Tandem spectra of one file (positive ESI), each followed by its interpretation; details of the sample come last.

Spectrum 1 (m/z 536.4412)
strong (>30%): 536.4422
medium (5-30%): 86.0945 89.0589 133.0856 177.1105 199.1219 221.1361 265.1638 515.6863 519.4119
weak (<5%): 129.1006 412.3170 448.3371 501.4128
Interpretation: Neutral losses: NH3 to 519.4119. By mass alone: 89.0589 C4H9O2+, 86.0945 C5H12N+. Often a marker: 89.0589 (polyethylene glycol unit), 86.0945 (leucine or isoleucine immonium); isomers are possible. RT = 3.9 min

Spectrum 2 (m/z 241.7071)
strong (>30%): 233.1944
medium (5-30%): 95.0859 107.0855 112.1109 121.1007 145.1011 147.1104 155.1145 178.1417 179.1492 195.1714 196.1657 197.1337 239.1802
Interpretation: No annotation. RT = 3.9 min

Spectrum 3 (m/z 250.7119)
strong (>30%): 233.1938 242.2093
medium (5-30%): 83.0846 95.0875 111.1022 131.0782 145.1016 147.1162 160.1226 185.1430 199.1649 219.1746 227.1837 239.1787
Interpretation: Unassigned. RT = 4.0 min

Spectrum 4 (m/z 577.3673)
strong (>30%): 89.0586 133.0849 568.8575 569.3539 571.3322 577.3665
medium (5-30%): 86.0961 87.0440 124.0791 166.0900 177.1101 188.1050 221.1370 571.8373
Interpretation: By mass alone: 89.0586 C4H9O2+, 87.0440 C4H7O2+, 86.0961 C5H12N+. Often a marker: 89.0586 (polyethylene glycol unit), 86.0961 (leucine or isoleucine immonium); isomers are possible. RT = 4.0 min

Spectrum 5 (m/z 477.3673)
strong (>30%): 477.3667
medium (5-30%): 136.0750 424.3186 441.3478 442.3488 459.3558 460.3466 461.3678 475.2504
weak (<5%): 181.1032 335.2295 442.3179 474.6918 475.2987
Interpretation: Ion formula probably C28H49N2O4+. RT = 4.0 min

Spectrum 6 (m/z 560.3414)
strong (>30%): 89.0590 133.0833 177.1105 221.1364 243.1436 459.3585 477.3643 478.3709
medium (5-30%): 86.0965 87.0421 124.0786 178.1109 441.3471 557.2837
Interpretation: By mass alone: 89.0590 C4H9O2+, 87.0421 C4H7O2+, 86.0965 C5H12N+. Often a marker: 89.0590 (polyethylene glycol unit), 86.0965 (leucine or isoleucine immonium); isomers are possible. RT = 4.0 min

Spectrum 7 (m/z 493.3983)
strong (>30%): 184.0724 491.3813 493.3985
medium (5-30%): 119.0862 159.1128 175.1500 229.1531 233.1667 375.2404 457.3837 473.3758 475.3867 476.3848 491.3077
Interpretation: Ranked ion formulas (unconfirmed): C26H57N2O4S+ (score 0.18, explains 62%). Neutral losses: H2O to 475.3867. RT = 4.1 min

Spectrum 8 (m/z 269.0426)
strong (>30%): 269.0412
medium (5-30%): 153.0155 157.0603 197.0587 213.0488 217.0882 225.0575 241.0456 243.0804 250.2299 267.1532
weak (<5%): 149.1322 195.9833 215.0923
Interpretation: Neutral losses: CO to 241.0456. RT = 4.5 min

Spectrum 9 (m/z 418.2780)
strong (>30%): 382.2560 [C21H36NO5+ (2 H2O lost)] 400.2675 [C21H38NO6+ (H2O lost)] 418.2763 [precursor]
medium (5-30%): 89.0598 [C4H9O2+] 133.0839 [C6H13O3+] 137.0617 177.1145 249.1200 252.1704 322.2409 332.1153 364.2495 398.2448 401.2696
Interpretation: Ion formula probably C21H40NO7+. Confidence 0.58. RT = 4.5 min.
Ranked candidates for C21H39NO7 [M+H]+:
- Sphingofungin E, CCCCCCC(=O)CCCCCCC=CC(O)C(O)C(O)C(N)(CO)C(=O)O, p=0.38
- none of these, p=0.62

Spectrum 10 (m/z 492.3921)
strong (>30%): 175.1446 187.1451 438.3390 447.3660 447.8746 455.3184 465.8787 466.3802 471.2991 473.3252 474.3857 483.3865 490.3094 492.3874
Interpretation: Neutral losses: CH3NO to 447.3660. RT = 5.0 min

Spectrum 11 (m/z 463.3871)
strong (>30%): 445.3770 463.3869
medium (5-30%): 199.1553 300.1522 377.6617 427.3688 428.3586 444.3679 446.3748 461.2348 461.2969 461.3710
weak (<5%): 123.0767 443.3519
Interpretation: Composition C28H51N2O3+; not identified further. A better scan would help confirm this. RT = 5.0 min

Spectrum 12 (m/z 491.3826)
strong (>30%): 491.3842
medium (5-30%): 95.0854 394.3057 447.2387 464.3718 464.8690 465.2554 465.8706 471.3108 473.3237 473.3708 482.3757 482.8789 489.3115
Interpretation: Neutral losses: H2O to 473.3708, HCN to 464.3718. By mass alone: 95.0854 C7H11+. RT = 5.1 min

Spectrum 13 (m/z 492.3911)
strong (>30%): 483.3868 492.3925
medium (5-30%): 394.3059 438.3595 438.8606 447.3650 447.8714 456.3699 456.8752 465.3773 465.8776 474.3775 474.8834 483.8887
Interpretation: Neutral losses: HCN to 465.3773, 2 H2O to 456.3699, CH3NO to 447.3650, 3 H2O to 438.3595. RT = 5.4 min

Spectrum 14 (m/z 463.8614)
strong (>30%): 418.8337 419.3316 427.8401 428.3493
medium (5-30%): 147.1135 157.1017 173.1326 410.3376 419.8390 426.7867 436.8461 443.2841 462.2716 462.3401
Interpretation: Neutral losses: HCN to 436.8461, 2 H2O to 427.8401. RT = 5.7 min

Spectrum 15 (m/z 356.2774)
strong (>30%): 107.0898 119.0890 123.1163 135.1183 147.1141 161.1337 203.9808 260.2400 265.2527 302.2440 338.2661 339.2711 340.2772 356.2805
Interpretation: Ranked ion formulas (unconfirmed): C20H38NO4+ (score 0.79, explains 39%). The first would be C20H37NO4 as [M+H]+. If C20H38NO4+: main product ions: 338.2661 C20H36NO3+, 302.2440 C20H32NO+, 265.2527 C18H33O+, 147.1141 C11H15+, 123.1163 C9H15+. Neutral losses: H2O to 338.2661, 3 H2O to 302.2440. RT = 5.7 min

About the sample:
Species: Mus musculus
MS platform: maXis
Study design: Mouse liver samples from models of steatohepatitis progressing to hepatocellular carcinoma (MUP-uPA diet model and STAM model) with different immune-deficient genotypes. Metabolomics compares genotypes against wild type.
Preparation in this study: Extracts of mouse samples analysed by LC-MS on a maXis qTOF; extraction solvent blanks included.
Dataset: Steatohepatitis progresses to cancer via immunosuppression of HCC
